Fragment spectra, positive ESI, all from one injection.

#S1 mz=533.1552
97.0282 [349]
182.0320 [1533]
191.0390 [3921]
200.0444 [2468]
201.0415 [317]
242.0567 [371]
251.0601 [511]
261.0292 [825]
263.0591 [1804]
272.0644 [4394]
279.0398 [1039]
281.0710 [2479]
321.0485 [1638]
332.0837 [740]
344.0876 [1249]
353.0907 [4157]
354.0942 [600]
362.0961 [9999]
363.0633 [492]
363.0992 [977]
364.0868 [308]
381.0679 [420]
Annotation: Losses from the precursor: C6H12O6 to 353.0907. Candidate ion formulas, none certain: C20H29N4O11S+ (score 0.15, explains 100%). tR 23 s.

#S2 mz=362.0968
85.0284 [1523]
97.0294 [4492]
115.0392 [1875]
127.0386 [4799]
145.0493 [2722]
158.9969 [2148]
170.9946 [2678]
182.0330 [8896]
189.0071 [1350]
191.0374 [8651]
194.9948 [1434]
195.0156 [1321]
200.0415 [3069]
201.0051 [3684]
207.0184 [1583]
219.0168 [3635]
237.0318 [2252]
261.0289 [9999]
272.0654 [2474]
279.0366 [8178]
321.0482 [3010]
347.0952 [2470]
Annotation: Losses from the precursor: C6H12O6 to 182.0330. Fragments with one fitting formula: 115.0392 C5H7O3+, 85.0284 C4H5O2+. tR 22 s.

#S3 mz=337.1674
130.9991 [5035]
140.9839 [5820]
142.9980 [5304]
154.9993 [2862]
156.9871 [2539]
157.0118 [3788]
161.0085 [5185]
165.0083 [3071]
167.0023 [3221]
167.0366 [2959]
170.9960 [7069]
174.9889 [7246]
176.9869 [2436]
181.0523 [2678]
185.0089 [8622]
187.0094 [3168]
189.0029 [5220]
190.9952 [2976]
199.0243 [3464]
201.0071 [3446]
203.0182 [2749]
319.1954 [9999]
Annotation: Likely metal adduct ion. A better scan would help confirm this. Estimated probability 0.70. tR 488 s.

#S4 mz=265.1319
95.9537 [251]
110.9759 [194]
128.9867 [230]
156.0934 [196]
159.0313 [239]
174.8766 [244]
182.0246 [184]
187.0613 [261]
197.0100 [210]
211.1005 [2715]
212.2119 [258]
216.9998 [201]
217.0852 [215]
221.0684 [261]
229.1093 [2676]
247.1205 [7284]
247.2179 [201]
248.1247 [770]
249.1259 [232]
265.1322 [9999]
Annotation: Tentative composition C17H17N2O+. A better scan would help confirm this. tR 366 s.

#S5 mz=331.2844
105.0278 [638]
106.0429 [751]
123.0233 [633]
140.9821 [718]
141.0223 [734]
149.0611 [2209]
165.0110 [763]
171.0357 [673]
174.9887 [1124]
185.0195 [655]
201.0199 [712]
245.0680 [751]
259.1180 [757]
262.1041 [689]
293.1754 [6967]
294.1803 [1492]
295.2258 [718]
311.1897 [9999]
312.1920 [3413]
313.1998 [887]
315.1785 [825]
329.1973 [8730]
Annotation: Composition C19H39O4+; not identified further. A better scan would help confirm this. Some main peaks are unassigned, so the spectrum may be mixed. tR 473 s.

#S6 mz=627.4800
163.1087 [402] <C9H16NaO+>
167.0203 [492]
285.1711 [898]
303.1845 [1091]
307.1741 [554] <C14H27O7+>
323.2666 [427]
325.2333 [9999] <C17H34NaO4+>
326.2360 [4221]
327.2425 [578]
333.1759 [763]
361.1349 [402]
367.4542 [439]
371.1994 [406]
432.1460 [406]
433.1132 [402]
469.1118 [541]
516.2711 [418]
542.0061 [451]
573.3175 [406]
622.0226 [689]
624.0320 [2883]
625.0343 [1107]
Annotation: Tentative composition C34H68NaO8+. A better scan would help confirm this. Estimated probability 0.74. tR 429 s.

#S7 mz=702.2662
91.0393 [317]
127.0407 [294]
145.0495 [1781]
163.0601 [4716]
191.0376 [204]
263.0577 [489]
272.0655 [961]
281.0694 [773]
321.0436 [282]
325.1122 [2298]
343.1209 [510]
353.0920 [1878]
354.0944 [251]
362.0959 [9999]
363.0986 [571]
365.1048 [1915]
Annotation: Tentative composition C24H48NO22+. This ion alone may not settle the call. tR 35 s.

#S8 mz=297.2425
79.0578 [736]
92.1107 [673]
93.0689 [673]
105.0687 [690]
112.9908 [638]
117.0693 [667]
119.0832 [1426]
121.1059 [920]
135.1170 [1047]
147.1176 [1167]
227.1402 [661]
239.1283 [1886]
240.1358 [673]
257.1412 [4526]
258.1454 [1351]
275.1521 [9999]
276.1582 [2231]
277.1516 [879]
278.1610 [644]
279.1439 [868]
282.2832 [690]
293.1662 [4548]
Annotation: Composition C18H33O3+; not identified further. A better scan would help confirm this. Some main peaks are unassigned, so the spectrum may be mixed. tR 420 s.

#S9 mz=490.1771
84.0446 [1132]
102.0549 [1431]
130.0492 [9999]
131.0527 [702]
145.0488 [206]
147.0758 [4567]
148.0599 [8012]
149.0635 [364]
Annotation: Probably not a sample metabolite as such: magnesium adduct ion, MgC17H30N4O11+. Estimated probability 0.56. tR 17 s.

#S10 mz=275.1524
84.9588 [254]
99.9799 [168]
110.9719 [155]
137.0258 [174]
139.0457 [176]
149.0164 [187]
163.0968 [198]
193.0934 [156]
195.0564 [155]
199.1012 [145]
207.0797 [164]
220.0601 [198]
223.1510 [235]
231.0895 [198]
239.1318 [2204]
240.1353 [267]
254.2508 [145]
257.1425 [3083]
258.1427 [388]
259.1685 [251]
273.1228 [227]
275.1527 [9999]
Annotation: Losses from the precursor: H2O to 257.1425, 2 H2O to 239.1318. tR 420 s.

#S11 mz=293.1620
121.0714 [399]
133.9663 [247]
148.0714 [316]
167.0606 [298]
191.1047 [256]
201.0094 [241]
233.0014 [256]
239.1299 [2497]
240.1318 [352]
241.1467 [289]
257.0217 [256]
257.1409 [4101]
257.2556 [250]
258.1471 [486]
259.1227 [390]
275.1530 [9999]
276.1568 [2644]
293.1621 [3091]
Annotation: Losses from the precursor: 2 H2O to 257.1409, 3 H2O to 239.1299. tR 421 s.

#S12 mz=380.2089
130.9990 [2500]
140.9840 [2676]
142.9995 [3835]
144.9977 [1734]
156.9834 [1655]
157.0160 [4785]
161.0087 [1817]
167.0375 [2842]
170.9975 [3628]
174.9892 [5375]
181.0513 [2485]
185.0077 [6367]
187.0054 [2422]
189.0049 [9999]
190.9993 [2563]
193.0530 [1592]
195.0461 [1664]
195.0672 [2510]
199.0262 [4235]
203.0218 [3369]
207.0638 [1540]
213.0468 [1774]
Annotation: Likely metal adduct ion. Estimated probability 0.60. tR 512 s.

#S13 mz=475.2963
121.0787 [642]
141.0625 [572]
171.0090 [677]
195.1516 [537]
249.0822 [705]
251.0454 [9999] <C12H12O4P+>
252.0496 [1598]
278.1746 [663]
307.1087 [9799] <C16H20O4P+>
308.1198 [921]
318.9854 [537]
328.9704 [586]
337.1942 [551] <C19H30O3P+>
363.1680 [7660]
364.1687 [1110]
370.0348 [600]
374.2091 [572]
Annotation: Tentatively bis(2,4-ditert-butylphenyl) hydrogen phosphate, CC(C)(C)c1ccc(OP(=O)(O)Oc2ccc(C(C)(C)C)cc2C(C)(C)C)c(C(C)(C)C)c1 (C28H43O4P, [M+H]+). Class: Organic phosphoric acids and derivatives. A better scan would help confirm this. Estimated probability 0.54. tR 495 s.
Structure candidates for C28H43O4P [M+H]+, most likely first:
- bis(2,4-ditert-butylphenyl) hydrogen phosphate, CC(C)(C)c1ccc(OP(=O)(O)Oc2ccc(C(C)(C)C)cc2C(C)(C)C)c(C(C)(C)C)c1: 0.54
- none of these: 0.46

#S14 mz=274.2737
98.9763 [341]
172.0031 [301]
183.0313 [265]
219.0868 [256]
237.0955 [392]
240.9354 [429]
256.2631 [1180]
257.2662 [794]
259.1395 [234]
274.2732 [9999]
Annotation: Composition C16H36NO2+; not identified further. tR 318 s.

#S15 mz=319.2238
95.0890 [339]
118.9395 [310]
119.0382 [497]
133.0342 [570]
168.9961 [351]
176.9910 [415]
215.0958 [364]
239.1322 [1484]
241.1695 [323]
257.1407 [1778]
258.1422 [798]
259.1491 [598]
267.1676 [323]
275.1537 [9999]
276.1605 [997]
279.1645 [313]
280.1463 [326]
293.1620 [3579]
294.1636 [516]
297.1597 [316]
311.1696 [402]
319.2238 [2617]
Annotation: Composition C18H32NaO3+; not identified further. This ion alone may not settle the call. Some main peaks are unassigned, so the spectrum may be mixed. tR 418 s.

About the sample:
Sample origin: Homo sapiens
Acquired on: maXis
Sample metadata: clinical group: healthy; material: breast milk; method: positive ESI, C18 RP-UPLC, maXis Impact, 5 uL injection; extract: methanol-water (4:1)
